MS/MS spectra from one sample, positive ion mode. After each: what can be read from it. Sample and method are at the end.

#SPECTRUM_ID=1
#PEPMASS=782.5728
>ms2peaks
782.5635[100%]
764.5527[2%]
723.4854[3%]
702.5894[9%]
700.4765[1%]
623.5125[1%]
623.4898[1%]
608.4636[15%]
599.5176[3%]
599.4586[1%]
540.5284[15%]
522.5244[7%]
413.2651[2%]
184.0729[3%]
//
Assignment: Tentatively the lipid PC 34:1 (C42H82NO8P, [M+Na]+). This ion alone may not settle the call. (p = 0.60). tR 311 s.
Annotated peaks: m/z 522.5244 C34H68NO2+; m/z 764.5527 C42H80NNaO7P+ loss of H2O; m/z 782.5635 C42H82NNaO8P+ precursor

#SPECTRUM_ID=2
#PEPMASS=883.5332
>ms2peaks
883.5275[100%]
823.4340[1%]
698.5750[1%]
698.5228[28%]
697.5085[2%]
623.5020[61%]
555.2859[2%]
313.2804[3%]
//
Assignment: C47H80O13P+; most likely C47H79O13P as [M+H]+. No structure assigned. (p = 0.81). tR 311 s.

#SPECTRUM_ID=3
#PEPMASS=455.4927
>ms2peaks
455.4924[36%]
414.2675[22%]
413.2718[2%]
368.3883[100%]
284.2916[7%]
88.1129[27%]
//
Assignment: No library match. Ranked ion formulas (unconfirmed): C29H63N2O+ 0.68. Top candidate: [M+H]+ of C29H62N2O. Under C29H63N2O+: fragment formulas: 368.3883 C24H50NO+, 88.1129 C5H14N+. tR 315 s.

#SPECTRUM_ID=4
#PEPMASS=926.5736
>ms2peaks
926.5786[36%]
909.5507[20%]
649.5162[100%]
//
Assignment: C49H85NO13P+; most likely C49H81O13P as [M+NH4]+. No structure assigned. (p = 0.87). tR 319 s.
Annotated peaks: m/z 909.5507 C49H82O13P+ loss of NH3; m/z 926.5786 C49H85NO13P+ precursor

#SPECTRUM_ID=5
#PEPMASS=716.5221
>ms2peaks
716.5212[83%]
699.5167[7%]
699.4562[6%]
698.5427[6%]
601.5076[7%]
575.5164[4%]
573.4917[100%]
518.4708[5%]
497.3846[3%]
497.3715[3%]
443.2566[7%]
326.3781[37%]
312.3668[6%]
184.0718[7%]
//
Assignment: Tentative composition C37H76NNaO8P+. This ion alone may not settle the call. (p = 0.69). tR 324 s.
Annotated peaks: m/z 326.3781 C22H48N+; m/z 443.2566 C21H41NaO6P+; m/z 575.5164 C34H72O4P+ loss of C3H4NNaO4; m/z 716.5212 C37H76NNaO8P+ precursor

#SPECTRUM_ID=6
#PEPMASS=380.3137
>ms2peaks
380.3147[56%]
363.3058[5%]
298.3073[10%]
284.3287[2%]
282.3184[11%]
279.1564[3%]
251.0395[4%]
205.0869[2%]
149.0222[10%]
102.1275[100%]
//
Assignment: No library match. Ranked ion formulas (unconfirmed): C23H42NO3+ 0.37. Low-mass fragments fit 102.1275 C6H16N+. tR 330 s.

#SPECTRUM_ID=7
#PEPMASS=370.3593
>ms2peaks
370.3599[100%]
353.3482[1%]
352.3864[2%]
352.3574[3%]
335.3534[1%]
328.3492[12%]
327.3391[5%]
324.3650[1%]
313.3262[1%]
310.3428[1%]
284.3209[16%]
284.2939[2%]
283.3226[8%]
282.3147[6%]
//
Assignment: Composition C23H46NO2+; not identified further. What was isolated is the M+2 isotope of that ion. tR 333 s.

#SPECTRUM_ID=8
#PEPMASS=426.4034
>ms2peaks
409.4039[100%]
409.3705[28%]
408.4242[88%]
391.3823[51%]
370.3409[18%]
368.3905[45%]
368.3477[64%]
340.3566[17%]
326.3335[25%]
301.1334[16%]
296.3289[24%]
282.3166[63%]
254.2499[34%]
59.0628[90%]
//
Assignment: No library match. No formula scored well. Losses from the precursor: C4H8 to 370.3409. tR 333 s.

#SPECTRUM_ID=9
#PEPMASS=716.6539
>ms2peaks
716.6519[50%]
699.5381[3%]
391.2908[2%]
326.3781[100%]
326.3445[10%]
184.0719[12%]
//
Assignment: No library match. Ranked ion formulas (unconfirmed): C46H86NO4+ 0.57. tR 339 s.

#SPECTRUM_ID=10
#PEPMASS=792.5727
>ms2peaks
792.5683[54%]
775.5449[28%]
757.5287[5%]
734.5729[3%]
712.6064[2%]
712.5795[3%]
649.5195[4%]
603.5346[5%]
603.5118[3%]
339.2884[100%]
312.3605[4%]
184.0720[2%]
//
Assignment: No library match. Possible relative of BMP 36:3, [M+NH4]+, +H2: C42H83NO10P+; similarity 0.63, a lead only. No formula scored well. Losses from the precursor: NH3 to 775.5449. tR 339 s.

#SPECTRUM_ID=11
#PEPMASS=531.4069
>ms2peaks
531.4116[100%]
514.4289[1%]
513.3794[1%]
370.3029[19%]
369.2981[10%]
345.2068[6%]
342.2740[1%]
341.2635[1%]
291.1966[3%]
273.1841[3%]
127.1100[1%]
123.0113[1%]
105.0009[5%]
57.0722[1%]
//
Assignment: Tentative composition C30H59O5S+. tR 346 s.

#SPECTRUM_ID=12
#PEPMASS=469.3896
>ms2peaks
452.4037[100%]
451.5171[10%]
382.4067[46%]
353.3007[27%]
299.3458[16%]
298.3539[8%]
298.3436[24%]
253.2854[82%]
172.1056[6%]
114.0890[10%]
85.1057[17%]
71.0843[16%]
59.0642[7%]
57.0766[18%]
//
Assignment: Composition C28H53O5+; not identified further. This ion alone may not settle the call. tR 348 s.

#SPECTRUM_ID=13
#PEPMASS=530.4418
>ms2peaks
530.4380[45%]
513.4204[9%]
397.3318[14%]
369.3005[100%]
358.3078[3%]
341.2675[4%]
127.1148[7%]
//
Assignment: Tentative composition C30H60NO6+. tR 348 s.
Annotated peaks: m/z 341.2675 C20H37O4+ loss of C10H23NO2; m/z 369.3005 C22H41O4+ loss of C8H19NO2; m/z 397.3318 C24H45O4+ loss of C6H15NO2; m/z 530.4380 C30H60NO6+ precursor

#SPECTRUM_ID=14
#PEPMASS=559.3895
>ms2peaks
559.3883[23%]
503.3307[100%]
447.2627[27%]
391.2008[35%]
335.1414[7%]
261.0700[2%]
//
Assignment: C34H56O4P+; most likely C34H55O4P as [M+H]+. No structure assigned. (p = 0.78). tR 348 s.
Annotated peaks: m/z 335.1414 C18H24O4P+; m/z 391.2008 C22H32O4P+ loss of C12H24; m/z 447.2627 C26H40O4P+ loss of C8H16; m/z 503.3307 C30H48O4P+ loss of C4H8; m/z 559.3883 C34H56O4P+ precursor

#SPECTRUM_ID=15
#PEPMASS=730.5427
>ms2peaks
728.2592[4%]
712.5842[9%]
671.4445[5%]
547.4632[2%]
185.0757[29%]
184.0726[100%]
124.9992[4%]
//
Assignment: Tentative composition C40H77NO8P+. (p = 0.77). tR 359 s.
Annotated peaks: m/z 184.0726 C5H15NO4P+

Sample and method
Source: Mus musculus
Strain: C57BL/6
Material: dorsal root ganglia
Time: 24 weeks of age
Treatment: control diet
Data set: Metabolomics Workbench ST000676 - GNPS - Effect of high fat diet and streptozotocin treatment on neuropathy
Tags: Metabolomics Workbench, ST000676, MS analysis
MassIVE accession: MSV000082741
